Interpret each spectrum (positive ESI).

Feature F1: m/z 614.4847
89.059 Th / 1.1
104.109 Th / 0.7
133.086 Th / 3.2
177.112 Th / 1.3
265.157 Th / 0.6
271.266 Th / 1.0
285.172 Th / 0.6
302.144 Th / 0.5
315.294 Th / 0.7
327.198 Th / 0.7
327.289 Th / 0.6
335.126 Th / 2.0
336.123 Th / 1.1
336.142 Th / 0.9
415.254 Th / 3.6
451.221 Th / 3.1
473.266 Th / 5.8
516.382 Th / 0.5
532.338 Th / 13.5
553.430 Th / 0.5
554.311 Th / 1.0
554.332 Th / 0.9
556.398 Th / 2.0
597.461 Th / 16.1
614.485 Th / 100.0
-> Composition C31H68NO10+; not identified further. This scan alone may not settle the call. Eluted at 119 s.

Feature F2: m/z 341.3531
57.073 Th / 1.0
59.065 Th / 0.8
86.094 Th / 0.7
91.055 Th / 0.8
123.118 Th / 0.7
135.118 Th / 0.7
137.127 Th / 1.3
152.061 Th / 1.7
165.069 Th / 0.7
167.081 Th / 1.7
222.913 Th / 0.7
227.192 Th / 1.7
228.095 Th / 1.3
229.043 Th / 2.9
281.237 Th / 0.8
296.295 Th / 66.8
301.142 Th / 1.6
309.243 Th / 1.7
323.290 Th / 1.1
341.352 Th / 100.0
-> Best ion formula, uncertain: C21H45N2O+. This scan alone may not settle the call. Eluted at 119 s.
Assigned peaks: 296.295 C19H38NO+ loss of C2H7N; 341.352 precursor
Chance of each structure for C21H44N2O [M+H]+: N-[3-(dimethylamino)propyl]hexadecanamide, CCCCCCCCCCCCCCCC(=O)NCCCN(C)C 24%; other 76%

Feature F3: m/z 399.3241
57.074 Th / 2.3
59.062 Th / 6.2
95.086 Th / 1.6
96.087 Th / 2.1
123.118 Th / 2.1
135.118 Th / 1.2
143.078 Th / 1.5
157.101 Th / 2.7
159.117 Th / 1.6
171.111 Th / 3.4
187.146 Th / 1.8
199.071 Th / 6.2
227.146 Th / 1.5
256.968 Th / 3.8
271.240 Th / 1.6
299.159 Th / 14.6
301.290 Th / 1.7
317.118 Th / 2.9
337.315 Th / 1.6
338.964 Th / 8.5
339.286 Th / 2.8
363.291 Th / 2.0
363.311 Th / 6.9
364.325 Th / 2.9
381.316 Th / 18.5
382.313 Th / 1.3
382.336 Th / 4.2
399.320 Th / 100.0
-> Fragments with one fitting formula: 159.117 C12H15+, 157.101 C12H13+. Eluted at 120 s.

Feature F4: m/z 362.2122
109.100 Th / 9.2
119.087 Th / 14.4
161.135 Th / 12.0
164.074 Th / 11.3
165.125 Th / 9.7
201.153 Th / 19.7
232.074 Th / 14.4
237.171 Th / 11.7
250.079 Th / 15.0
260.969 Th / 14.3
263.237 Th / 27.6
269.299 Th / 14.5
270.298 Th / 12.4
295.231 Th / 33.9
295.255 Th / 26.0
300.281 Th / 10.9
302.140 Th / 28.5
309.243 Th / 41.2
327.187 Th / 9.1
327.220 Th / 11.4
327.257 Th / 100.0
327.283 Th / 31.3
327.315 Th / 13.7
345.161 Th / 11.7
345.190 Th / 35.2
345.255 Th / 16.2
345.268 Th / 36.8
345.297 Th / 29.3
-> Composition C24H28NO2+; not identified further. Another ion of the same compound would help confirm this. Eluted at 122 s.

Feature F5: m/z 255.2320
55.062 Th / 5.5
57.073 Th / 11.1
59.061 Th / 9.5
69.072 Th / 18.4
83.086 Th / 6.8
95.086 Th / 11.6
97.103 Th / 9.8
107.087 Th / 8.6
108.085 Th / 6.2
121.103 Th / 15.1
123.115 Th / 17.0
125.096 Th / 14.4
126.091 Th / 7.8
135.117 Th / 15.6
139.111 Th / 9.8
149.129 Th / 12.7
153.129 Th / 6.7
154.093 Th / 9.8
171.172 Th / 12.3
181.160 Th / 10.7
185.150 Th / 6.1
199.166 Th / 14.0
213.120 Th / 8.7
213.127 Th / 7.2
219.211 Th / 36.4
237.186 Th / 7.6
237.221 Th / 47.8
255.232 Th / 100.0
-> Losses from the precursor: H2O to 237.221, 2 H2O to 219.211. Fragments with one fitting formula: 95.086 C7H11+, 83.086 C6H11+. Eluted at 127 s.

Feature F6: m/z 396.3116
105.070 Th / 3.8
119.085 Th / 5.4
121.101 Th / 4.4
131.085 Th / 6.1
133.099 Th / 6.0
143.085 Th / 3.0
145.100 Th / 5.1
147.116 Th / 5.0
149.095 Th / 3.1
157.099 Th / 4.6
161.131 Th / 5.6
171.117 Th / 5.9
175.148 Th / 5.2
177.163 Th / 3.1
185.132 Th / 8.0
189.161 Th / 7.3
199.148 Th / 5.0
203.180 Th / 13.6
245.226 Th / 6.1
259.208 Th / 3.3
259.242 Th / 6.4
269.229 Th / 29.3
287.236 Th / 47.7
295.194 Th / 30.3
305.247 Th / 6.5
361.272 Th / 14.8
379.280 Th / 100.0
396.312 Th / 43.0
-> Composition C23H42NO4+; not identified further. Eluted at 128 s.

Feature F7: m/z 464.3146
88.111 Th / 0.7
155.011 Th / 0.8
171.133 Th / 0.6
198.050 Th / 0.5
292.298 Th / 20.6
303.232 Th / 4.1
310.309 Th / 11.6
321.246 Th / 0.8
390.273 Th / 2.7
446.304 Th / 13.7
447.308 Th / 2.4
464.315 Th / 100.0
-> Composition C23H47NO6P+; not identified further. Likely class: Glycerophospholipids. This scan alone may not settle the call. Eluted at 128 s.
Assigned peaks: 303.232 C20H31O2+ loss of C3H16NO4P; 310.309 C20H40NO+ loss of C3H7O5P; 446.304 C23H45NO5P+ loss of H2O; 464.315 precursor

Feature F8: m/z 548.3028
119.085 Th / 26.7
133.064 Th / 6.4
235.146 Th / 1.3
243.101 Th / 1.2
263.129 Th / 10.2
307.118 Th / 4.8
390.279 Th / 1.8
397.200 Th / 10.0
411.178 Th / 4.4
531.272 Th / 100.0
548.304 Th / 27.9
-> Likely formula C33H38O6 ([M+NH4]+, ion C33H42NO6+). Eluted at 129 s.
Assigned peaks: 119.085 C9H11+; 133.064 C9H9O+; 263.129 C15H19O4+; 307.118 C16H19O6+; 397.200 C24H29O5+ loss of C9H13NO; 531.272 C33H39O6+ loss of NH3; 548.304 precursor

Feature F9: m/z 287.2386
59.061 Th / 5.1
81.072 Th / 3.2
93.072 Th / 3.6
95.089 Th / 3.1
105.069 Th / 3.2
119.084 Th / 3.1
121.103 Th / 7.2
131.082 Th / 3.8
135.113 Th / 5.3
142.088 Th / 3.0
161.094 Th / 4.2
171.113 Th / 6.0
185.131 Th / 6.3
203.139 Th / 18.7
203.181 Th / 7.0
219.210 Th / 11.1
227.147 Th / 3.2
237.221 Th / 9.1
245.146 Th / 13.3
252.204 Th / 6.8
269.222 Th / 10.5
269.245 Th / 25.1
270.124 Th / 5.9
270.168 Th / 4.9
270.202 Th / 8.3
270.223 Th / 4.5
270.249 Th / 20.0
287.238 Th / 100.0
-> Composition C20H31O+; not identified further. This scan alone may not settle the call. Eluted at 130 s.

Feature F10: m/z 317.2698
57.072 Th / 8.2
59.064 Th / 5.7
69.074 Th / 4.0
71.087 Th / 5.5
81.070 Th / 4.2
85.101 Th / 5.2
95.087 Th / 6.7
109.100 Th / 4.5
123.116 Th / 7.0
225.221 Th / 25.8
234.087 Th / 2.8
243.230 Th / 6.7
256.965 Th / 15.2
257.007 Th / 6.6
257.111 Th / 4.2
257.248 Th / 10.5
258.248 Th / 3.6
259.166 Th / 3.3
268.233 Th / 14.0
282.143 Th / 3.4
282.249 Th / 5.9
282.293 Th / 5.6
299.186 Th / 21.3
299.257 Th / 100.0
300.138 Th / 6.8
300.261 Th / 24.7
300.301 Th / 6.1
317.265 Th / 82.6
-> Best ion formula, uncertain: C18H37O4+. Another ion of the same compound would help confirm this. Eluted at 131 s.
Assigned peaks: 81.070 C6H9+; 85.101 C6H13+; 109.100 C8H13+; 123.116 C9H15+ loss of C9H22O4; 225.221 C15H29O+ loss of C3H8O3; 257.248 C16H33O2+ loss of C2H4O2; 299.257 C18H35O3+ loss of H2O; 317.265 precursor

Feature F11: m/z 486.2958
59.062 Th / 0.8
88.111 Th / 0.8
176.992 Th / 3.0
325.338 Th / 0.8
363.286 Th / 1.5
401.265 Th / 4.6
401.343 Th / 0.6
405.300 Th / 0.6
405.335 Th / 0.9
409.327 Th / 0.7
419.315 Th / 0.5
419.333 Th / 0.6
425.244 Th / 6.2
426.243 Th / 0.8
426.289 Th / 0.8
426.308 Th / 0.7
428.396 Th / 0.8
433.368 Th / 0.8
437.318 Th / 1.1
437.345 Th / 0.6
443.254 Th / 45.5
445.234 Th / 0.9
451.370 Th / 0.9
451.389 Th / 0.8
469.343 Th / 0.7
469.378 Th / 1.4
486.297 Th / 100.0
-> Likely the lipid LPE O-18:2 (C23H46NO6P, [M+Na]+). Eluted at 132 s.
Assigned peaks: 176.992 C3H7NaO5P+; 425.244 C21H39NaO5P+ loss of C2H7NO; 443.254 C21H41NaO6P+ loss of C2H5N; 486.297 precursor

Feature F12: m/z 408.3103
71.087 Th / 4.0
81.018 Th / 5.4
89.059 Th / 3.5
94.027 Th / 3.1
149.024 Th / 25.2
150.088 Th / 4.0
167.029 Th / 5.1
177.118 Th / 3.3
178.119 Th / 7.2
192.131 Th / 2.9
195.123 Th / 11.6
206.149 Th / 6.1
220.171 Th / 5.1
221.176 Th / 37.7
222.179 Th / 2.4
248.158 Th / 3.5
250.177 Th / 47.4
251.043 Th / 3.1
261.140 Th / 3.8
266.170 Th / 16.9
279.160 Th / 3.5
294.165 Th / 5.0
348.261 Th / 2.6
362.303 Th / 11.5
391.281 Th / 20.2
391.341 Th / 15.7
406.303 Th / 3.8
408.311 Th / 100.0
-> Composition C24H42NO4+; not identified further. This scan alone may not settle the call. Eluted at 136 s.

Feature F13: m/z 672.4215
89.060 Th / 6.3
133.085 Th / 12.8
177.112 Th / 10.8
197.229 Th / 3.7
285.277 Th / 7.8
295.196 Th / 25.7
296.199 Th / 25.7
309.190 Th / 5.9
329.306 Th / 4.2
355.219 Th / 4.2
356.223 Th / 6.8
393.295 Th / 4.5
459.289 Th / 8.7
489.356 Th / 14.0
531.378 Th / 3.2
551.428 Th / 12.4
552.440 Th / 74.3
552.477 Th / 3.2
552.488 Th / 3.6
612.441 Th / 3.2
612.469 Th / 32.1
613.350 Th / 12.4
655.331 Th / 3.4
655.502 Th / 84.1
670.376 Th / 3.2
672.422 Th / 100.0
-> Best ion formula, uncertain: C33H64NNaO9P+. Likely class: Glycerophospholipids. Eluted at 139 s.
Assigned peaks: 329.306 C20H41O3+; 393.295 C22H42NaO4+; 459.289 C24H44O6P+; 551.428 C31H60NaO6+ loss of C2H4NO3P; 552.440 C29H63NO6P+ loss of C4HNaO3; 613.350 C30H55NaO9P+ loss of C3H9N; 672.422 precursor

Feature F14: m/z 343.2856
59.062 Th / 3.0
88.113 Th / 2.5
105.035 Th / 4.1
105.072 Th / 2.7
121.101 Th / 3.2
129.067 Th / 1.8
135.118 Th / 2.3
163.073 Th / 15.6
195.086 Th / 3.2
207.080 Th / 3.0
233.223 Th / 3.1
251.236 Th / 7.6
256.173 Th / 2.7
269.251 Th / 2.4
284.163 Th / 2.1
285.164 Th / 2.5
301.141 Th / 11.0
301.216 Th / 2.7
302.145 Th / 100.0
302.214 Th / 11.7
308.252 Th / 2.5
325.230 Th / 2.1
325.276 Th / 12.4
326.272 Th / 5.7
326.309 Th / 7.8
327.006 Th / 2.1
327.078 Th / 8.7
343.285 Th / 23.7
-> Best ion formula, uncertain: C20H39O4+. Much of the strong signal is not assigned to this ion. Eluted at 141 s.

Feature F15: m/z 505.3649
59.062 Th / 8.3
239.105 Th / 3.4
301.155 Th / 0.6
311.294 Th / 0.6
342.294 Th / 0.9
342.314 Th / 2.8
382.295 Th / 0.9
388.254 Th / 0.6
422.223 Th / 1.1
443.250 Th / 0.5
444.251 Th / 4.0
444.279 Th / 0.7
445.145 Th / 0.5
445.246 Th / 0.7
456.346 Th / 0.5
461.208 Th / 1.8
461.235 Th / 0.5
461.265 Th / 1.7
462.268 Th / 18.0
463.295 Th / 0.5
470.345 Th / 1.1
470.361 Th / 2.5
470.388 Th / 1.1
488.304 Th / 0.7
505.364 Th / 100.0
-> Best ion formula, uncertain: C29H49N2O5+. Another ion of the same compound would help confirm this. Eluted at 141 s.

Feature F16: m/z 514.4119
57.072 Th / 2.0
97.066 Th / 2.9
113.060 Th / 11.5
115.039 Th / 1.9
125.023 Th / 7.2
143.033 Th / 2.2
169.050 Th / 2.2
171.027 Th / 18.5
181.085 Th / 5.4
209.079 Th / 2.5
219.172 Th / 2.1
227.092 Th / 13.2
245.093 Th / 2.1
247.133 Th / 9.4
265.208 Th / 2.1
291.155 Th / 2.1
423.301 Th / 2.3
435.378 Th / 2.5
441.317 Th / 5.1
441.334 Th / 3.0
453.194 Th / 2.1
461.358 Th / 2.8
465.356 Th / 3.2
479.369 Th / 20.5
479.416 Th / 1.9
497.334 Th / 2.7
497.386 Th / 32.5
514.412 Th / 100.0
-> Losses from the precursor: NH3 to 497.386. Fragments with one fitting formula: 115.039 C5H7O3+. Eluted at 142 s.

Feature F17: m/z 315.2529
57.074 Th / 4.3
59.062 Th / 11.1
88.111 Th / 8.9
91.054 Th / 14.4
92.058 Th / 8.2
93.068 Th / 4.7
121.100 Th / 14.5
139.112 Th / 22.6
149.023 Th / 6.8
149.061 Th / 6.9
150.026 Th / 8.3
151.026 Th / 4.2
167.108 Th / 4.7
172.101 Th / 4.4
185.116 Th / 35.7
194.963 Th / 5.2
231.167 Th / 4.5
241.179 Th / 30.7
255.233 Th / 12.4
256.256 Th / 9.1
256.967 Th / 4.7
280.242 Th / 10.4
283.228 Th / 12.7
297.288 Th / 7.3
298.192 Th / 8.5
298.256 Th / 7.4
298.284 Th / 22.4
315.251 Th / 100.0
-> Composition C18H35O4+; not identified further. Eluted at 143 s.

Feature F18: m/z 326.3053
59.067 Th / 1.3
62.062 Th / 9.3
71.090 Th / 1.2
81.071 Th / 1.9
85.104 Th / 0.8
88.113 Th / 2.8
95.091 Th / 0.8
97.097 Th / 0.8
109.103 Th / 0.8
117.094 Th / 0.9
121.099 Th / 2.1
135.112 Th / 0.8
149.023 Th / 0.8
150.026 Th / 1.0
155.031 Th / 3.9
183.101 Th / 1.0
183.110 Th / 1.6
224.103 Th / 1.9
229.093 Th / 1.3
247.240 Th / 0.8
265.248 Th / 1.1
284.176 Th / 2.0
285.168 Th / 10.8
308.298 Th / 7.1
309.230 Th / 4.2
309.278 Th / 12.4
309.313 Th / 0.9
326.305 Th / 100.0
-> Tentatively the lipid NAE 18:1 (C20H39NO2, [M+H]+). Eluted at 150 s.

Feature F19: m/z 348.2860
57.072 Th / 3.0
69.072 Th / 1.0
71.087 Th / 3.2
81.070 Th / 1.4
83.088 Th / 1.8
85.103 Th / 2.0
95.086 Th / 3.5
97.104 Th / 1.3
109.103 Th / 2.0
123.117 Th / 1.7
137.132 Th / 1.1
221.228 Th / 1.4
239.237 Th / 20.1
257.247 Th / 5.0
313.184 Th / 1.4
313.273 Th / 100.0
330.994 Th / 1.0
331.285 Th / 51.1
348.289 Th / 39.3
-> Tentatively the lipid NAE 18:1 (C20H39NO2, [M+Na]+). Another ion of the same compound would help confirm this. Eluted at 150 s.
Assigned peaks: 239.237 C16H31O+ loss of C4H8NNaO; 257.247 C16H33O2+ loss of C4H6NNa; 348.289 precursor

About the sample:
Organism or sample type: Mus musculus
Study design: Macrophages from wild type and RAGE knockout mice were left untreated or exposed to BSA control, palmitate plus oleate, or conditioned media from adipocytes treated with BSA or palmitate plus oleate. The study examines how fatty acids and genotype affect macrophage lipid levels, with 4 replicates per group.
Run details: material: macrophages; treatment: adipocyte conditioned medium, BSA; method: QTOF positive mode; genotype: RAGE knockout
Study: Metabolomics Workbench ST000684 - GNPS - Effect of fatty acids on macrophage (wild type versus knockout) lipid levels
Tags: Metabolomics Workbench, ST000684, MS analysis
